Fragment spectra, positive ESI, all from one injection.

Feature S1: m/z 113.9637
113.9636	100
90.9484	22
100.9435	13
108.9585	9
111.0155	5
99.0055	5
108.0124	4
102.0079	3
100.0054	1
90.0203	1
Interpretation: Likely inorganic or metal-containing ion. Eluted at 14.8 min.

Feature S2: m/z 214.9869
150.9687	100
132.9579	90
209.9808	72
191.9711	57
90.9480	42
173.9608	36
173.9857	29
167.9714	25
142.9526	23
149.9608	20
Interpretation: Likely inorganic or metal-containing ion. Eluted at 15.0 min.

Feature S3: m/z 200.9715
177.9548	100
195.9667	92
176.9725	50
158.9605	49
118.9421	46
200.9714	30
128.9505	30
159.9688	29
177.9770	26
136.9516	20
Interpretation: Likely inorganic or metal-containing ion. Eluted at 14.8 min.

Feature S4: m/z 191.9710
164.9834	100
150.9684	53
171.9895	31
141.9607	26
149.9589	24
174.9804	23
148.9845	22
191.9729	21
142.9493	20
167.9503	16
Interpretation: Likely inorganic or metal-containing ion. A better scan would help confirm this. Eluted at 15.0 min.

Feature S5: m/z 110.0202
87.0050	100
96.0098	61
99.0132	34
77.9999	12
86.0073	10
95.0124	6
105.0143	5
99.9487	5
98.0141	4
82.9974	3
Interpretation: Likely magnesium adduct ion: MgC2H7O2Na+. A better scan would help confirm this. Eluted at 14.9 min.

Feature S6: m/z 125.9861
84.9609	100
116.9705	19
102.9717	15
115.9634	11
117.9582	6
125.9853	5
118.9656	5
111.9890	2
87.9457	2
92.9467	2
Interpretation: Likely inorganic or metal-containing ion. Eluted at 14.8 min.

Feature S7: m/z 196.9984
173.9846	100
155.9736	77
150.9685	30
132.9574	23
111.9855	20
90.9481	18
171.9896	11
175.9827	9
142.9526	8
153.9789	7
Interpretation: Likely inorganic or metal-containing ion. Eluted at 15.0 min.

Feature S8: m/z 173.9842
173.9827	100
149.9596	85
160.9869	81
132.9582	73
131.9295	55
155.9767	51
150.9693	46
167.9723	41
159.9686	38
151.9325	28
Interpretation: Likely inorganic or metal-containing ion. Eluted at 14.8 min.

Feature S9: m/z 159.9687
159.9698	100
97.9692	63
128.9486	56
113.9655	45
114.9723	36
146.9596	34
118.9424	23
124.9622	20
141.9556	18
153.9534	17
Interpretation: Ion formula probably C4H2NO4S+. A better scan would help confirm this. Eluted at 14.8 min.

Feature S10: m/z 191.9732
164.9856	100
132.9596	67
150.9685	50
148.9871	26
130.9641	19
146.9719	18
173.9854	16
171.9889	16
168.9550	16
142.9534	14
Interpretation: Likely inorganic or metal-containing ion. A better scan would help confirm this. Eluted at 15.0 min.

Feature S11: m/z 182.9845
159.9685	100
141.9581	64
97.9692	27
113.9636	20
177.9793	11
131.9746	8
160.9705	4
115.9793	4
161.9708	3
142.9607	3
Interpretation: Likely inorganic or metal-containing ion. Eluted at 14.8 min.

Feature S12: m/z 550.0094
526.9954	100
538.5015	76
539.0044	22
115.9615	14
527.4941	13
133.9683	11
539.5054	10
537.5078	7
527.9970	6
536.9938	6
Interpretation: Likely inorganic or metal-containing ion. A better scan would help confirm this. Eluted at 15.0 min.

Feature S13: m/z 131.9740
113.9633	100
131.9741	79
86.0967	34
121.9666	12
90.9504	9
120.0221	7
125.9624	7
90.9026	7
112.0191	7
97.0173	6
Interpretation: Likely inorganic or metal-containing ion. Eluted at 14.9 min.

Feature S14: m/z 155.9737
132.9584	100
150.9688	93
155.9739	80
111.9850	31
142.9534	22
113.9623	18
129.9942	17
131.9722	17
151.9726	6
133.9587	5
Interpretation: Likely inorganic or metal-containing ion. Eluted at 14.9 min.

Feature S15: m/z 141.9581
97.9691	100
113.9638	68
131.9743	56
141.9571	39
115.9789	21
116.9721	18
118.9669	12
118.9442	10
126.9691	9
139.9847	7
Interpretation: Likely inorganic or metal-containing ion. Eluted at 14.8 min.

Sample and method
Source: Mus musculus
Instrument: maXis
Preparation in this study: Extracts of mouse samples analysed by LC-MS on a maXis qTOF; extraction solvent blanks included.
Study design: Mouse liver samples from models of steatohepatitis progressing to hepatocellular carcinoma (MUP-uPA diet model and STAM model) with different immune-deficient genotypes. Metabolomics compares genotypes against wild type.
Sample metadata: model: MUP-uPA; genotype: wild type
Data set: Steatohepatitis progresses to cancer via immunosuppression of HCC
